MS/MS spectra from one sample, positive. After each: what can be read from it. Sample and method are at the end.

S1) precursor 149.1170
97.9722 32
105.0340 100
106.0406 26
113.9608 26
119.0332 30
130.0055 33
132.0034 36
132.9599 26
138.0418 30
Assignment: Best ion formula, uncertain: C7H17O3+. Retention 110 s.

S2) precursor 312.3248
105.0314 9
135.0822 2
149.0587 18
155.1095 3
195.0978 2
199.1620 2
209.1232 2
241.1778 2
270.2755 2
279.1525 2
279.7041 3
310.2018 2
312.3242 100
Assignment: Mass differences fit C3H6 to 270.2755. Best ion formula, uncertain: C20H42NO+. The call may need more than this one scan. Retention 498 s.

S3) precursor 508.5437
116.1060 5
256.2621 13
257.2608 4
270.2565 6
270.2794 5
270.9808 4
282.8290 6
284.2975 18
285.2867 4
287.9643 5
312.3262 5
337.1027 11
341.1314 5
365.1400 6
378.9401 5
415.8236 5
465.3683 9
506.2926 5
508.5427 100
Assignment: Best ion formula, uncertain: C34H70NO+. Retention 557 s.

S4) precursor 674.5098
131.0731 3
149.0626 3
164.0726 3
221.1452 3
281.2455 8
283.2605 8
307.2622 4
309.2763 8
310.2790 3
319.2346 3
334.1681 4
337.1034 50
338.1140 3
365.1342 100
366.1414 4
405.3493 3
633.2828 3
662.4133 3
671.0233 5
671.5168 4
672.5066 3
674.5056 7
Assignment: Best ion formula, uncertain: C39H73KNO5+. Another ion of the same compound would help confirm this. Retention 575 s.

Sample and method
Source: Homo sapiens
Mass spectrometer: maXis
Preparation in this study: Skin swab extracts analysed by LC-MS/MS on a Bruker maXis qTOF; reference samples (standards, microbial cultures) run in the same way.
Material: skin swab
Title: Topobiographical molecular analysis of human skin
